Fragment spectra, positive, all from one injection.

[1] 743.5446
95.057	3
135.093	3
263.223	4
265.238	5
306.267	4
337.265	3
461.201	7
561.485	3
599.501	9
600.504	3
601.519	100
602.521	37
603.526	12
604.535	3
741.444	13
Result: Ion formula probably C41H77NO8P+. The selected precursor is its M+1 isotope peak. Estimated probability 0.62. RT 6.9 min.

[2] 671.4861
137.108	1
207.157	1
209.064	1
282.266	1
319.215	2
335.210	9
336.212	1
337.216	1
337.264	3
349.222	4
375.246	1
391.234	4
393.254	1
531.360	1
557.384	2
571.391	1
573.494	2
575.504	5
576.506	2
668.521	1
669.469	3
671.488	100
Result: Low-mass fragments fit 137.108 C8H13N2+. No formula scored well. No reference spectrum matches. RT 6.9 min.

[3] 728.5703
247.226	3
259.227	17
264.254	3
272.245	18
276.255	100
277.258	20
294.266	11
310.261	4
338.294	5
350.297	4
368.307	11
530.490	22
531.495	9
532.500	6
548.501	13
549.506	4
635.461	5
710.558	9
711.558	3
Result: Ion formula probably C41H78NO9+. A better scan would help confirm this. RT 7.1 min.

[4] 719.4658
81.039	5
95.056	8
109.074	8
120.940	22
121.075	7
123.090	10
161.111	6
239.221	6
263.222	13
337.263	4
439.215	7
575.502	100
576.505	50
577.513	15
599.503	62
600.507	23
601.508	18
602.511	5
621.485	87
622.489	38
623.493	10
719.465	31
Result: Ion formula probably C39H69NaO8P+. Class: Glycerophospholipids. A better scan would help confirm this. Estimated probability 0.88. RT 6.7 min.
Peak assignments: 263.222: C14H31O4+; 599.503: C37H68NaO4+; 621.485: C39H66NaO4+ loss of H3PO4; 719.465: precursor

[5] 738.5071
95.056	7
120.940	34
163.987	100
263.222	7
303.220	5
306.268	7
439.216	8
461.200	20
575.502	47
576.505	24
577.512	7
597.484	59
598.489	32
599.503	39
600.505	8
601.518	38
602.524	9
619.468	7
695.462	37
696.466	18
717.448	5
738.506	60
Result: Likely the lipid PE 34:2 (C39H74NO8P, [M+Na]+). This ion alone may not settle the call. Estimated probability 0.76. RT 6.8 min.
Peak assignments: 263.222: C14H31O4+; 597.484: C37H66NaO4+; 599.503: C37H68NaO4+; 601.518: C37H70NaO4+; 695.462: C37H69NaO8P+ loss of C2H5N; 738.506: precursor

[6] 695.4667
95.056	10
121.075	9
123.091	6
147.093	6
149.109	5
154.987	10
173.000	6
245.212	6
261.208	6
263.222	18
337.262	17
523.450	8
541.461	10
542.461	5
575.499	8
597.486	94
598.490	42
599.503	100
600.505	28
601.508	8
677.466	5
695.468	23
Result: Likely the lipid PA 36:5 (C39H67O8P, [M+H]+). A better scan would help confirm this. Estimated probability 0.70. RT 6.9 min.
Peak assignments: 173.000: C6H6O4P+; 245.212: C14H29O3+; 263.222: C14H31O4+; 541.461: C36H61O3+; 597.486: C39H65O4+ loss of H3PO4; 599.503: C39H67O4+ loss of HO4P; 695.468: precursor

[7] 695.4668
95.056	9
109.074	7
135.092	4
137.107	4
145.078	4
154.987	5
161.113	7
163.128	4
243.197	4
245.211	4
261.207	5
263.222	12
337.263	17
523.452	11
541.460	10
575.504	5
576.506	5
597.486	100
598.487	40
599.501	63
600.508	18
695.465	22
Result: Ion formula probably C39H68O8P+. Estimated probability 0.60. RT 7.0 min.
Peak assignments: 261.207: C14H29O4+; 263.222: C14H31O4+; 523.452: C36H59O2+; 541.460: C36H61O3+; 575.504: C37H67O4+; 597.486: C39H65O4+ loss of H3PO4; 599.501: C39H67O4+ loss of HO4P; 695.465: precursor

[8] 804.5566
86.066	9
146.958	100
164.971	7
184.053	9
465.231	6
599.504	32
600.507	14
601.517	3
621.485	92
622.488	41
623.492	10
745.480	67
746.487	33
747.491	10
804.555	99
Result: Ion formula probably C44H80NNaO8P+. A better scan would help confirm this. Estimated probability 0.67. RT 7.1 min.
Peak assignments: 164.971: C5H3NaO3P+; 745.480: C41H71NaO8P+ loss of C3H9N; 746.487: C41H72NaO8P+•; 804.555: precursor

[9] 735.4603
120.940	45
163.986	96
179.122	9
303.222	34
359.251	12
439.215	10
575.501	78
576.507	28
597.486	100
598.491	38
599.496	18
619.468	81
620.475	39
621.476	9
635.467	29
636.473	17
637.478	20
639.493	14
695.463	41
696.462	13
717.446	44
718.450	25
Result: Ion formula probably C39H69NaO9P+. A better scan would help confirm this. Estimated probability 0.57. RT 7.1 min.
Peak assignments: 597.486: C37H66NaO4+; 637.478: C39H66NaO5+ loss of H3PO4; 639.493: C39H68NaO5+ loss of HO4P; 717.446: C39H67NaO8P+ loss of H2O

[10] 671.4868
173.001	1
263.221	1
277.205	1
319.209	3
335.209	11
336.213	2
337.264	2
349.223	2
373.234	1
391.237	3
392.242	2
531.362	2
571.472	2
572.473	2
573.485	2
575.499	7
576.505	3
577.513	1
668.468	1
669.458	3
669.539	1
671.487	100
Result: Ion formula probably C39H68NaO7+. This spectrum alone may not be enough to confirm it. RT 6.9 min.

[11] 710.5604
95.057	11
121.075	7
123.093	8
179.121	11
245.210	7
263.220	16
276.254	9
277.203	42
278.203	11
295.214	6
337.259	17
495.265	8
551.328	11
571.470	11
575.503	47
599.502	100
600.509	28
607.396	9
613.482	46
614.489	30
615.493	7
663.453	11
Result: Likely the lipid HexCer 35:3;O2 (C41H75NO8, [M+H]+). A better scan would help confirm this. Estimated probability 0.73. RT 7.2 min.
Peak assignments: 245.210: C14H29O3+; 276.254: C15H34NO3+; 277.203: C17H27NO2+•; 278.203: C21H26+•; 337.259: C17H37O6+; 575.503: C37H67O4+; 599.502: C39H67O4+; 613.482: C39H65O5+ loss of C2H11NO3; 614.489: C39H66O5+•

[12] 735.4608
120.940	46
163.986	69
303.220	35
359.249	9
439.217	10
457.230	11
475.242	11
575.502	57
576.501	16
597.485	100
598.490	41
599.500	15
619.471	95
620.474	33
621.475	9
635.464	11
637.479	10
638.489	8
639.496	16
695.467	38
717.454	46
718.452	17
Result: Ion formula probably C39H69NaO9P+. A better scan would help confirm this. Estimated probability 0.62. RT 7.0 min.
Peak assignments: 457.230: C21H39NaO7P+; 475.242: C21H41NaO8P+; 597.485: C37H66NaO4+; 599.500: C37H68NaO4+; 637.479: C39H66NaO5+ loss of H3PO4; 639.496: C39H68NaO5+ loss of HO4P; 695.467: C39H68O8P+ loss of HNaO; 718.452: C39H68NaO8P+•

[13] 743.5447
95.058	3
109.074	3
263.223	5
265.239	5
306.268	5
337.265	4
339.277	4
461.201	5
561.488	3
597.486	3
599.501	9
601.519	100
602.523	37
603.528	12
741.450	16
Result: Ion formula probably C41H77NO8P+. The selected precursor is its M+1 isotope peak. Estimated probability 0.72. RT 7.0 min.

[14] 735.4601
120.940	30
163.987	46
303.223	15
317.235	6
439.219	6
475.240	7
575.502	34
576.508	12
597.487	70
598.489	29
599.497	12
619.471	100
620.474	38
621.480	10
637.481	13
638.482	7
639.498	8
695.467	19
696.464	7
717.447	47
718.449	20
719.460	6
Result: Ion formula probably C39H69NaO9P+. A better scan would help confirm this. RT 7.0 min.

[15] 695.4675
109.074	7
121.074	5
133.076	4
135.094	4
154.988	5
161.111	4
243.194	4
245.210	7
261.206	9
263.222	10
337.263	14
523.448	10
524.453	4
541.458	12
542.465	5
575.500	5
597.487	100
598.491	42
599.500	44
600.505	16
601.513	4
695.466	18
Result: Ion formula probably C39H68O8P+. Estimated probability 0.60. RT 7.0 min.
Peak assignments: 243.194: C14H27O3+; 245.210: C14H29O3+; 261.206: C14H29O4+; 263.222: C14H31O4+; 575.500: C37H67O4+; 597.487: C39H65O4+ loss of H3PO4; 599.500: C39H67O4+ loss of HO4P; 695.466: precursor

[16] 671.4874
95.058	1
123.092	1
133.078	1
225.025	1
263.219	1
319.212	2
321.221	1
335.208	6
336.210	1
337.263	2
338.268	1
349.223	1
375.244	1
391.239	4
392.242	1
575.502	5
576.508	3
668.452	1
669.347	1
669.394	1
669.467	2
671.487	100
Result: Ion formula probably C39H68NaO7+. This spectrum alone may not be enough to confirm it. RT 6.9 min.

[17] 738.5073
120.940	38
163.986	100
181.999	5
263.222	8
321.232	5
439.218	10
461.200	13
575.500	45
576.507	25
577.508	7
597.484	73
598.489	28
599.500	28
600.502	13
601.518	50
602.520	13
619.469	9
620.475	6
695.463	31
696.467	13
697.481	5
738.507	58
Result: Likely the lipid PE 34:2 (C39H74NO8P, [M+Na]+). This ion alone may not settle the call. Estimated probability 0.75. RT 6.8 min.
Peak assignments: 263.222: C14H31O4+; 575.500: C35H68NaO4+; 597.484: C37H66NaO4+; 599.500: C37H68NaO4+; 601.518: C37H70NaO4+; 620.475: C35H68NNaO4P+; 695.463: C37H69NaO8P+ loss of C2H5N; 738.507: precursor

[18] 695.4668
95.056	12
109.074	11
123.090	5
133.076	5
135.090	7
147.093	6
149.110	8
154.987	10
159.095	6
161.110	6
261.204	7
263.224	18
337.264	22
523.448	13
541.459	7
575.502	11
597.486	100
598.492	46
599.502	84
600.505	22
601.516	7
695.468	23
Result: Likely the lipid PA 34:2 (C37H69O8P, [M+Na]+). A better scan would help confirm this. Estimated probability 0.77. RT 7.1 min.
Peak assignments: 154.987: C4H5NaO3P+; 575.502: C35H68NaO4+; 597.486: C37H66NaO4+ loss of H3PO4; 598.492: C37H67NaO4+•; 599.502: C37H68NaO4+ loss of HO4P; 695.468: precursor

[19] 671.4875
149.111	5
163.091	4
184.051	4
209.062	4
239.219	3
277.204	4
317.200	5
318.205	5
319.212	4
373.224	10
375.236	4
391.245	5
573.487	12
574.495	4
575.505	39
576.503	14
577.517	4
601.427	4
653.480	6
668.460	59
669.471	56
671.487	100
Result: Ion formula probably C39H68NaO7+. This spectrum alone may not be enough to confirm it. RT 6.7 min.

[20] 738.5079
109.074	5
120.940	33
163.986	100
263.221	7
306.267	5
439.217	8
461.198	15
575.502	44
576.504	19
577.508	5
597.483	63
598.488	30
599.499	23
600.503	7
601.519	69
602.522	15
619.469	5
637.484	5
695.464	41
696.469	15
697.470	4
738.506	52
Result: Likely the lipid PE 34:2 (C39H74NO8P, [M+Na]+). This ion alone may not settle the call. Estimated probability 0.70. RT 6.9 min.
Peak assignments: 263.221: C14H31O4+; 597.483: C37H66NaO4+; 599.499: C37H68NaO4+; 695.464: C37H69NaO8P+ loss of C2H5N; 738.506: precursor

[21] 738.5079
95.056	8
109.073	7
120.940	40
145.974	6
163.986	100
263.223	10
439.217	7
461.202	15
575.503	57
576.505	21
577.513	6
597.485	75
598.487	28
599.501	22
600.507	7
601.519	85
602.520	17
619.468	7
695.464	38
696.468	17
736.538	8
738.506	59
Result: Likely the lipid PE 34:2 (C39H74NO8P, [M+Na]+). This ion alone may not settle the call. Estimated probability 0.72. RT 6.9 min.
Peak assignments: 263.223: C14H31O4+; 597.485: C37H66NaO4+; 599.501: C37H68NaO4+; 601.519: C37H70NaO4+; 695.464: C37H69NaO8P+ loss of C2H5N; 738.506: precursor

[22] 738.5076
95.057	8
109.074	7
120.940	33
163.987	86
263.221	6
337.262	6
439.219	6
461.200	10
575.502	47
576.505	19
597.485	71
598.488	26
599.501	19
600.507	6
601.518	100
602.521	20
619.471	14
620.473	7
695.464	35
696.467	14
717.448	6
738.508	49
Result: Likely the lipid PE 34:2 (C39H74NO8P, [M+Na]+). This ion alone may not settle the call. Estimated probability 0.72. RT 6.9 min.
Peak assignments: 263.221: C14H31O4+; 597.485: C37H66NaO4+; 599.501: C37H68NaO4+; 601.518: C37H70NaO4+; 619.471: C34H68O7P+; 695.464: C37H69NaO8P+ loss of C2H5N; 738.508: precursor

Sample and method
Organism or sample type: Clitocybe odora
MS platform: impact HD
Study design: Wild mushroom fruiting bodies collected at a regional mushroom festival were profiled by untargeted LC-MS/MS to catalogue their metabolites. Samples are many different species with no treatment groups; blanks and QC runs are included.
Material: mushroom fruiting body tissue
Extract: methanol
Setting: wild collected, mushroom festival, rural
Data set: Mount Pisgah Mushrooms 2019 Samples
